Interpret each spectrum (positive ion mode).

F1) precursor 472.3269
57.0706|35 [C4H9+]
59.0500|26 [C3H7O+]
74.0972|24
87.0445|7 [C4H7O2+]
89.0606|4
117.0549|100 [C5H9O3+]
121.0652|16 [C8H9O+]
147.0810|4 [C10H11O+]
161.0805|6 [C7H13O4+]
165.0912|12 [C10H13O2+]
197.1175|6 [C11H17O3+]
219.2465|19
233.1904|10 [C16H25O+]
277.2159|7 [C18H29O2+]
Annotation?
Composition C25H46NO7+; not identified further. A better scan would help confirm this. Confidence 0.96. Eluted at 10.4 min.

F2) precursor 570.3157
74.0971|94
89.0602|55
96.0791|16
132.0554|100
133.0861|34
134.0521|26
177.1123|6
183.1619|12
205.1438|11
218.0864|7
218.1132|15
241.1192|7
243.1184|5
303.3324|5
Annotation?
Small ions: 133.0861 C6H13O3+, 89.0602 C4H9O2+. Possible markers: 133.0861 (polyethylene glycol unit), 89.0602 (polyethylene glycol unit). Eluted at 11.0 min.

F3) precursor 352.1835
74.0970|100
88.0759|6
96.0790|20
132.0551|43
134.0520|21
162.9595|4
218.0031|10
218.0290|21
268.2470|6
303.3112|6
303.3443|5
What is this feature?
Small ions: 88.0759 C4H10NO+, 74.0970 C4H12N+. Eluted at 11.2 min.

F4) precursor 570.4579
50.9338|7
74.0970|91
89.0602|100 [C4H9O2+]
91.8771|6
132.0549|52
133.0860|38 [C6H13O3+]
134.0520|11
177.1121|11 [C8H17O4+]
357.3841|6
What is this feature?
Tentative composition C29H64NO9+. The call may need more than this one scan. Confidence 0.76. Eluted at 11.3 min.

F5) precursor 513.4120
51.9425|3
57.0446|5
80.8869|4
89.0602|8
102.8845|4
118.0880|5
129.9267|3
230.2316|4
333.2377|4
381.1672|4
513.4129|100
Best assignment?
Composition C28H58NaO6+; not identified further. Another ion of the same compound would help confirm this. Eluted at 12.0 min.

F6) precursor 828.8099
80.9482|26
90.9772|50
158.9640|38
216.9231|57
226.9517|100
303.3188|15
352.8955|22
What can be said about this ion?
Likely salt cluster ion: C11H11O22ClNa13+. Confidence 0.81. Eluted at 13.2 min.

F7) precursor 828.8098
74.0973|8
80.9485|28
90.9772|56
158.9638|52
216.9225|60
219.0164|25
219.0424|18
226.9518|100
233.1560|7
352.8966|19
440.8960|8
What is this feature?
Likely salt cluster ion: C11H11O22ClNa13+. Confidence 0.81. Eluted at 13.7 min.

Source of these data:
Source given for the study: environmental samples
Instrument: Q Exactive
Preparation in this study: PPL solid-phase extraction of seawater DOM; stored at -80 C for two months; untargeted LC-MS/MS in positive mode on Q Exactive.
Setting: shipboard incubation experiment
Method: LC-MS/MS positive mode, Q Exactive
Material: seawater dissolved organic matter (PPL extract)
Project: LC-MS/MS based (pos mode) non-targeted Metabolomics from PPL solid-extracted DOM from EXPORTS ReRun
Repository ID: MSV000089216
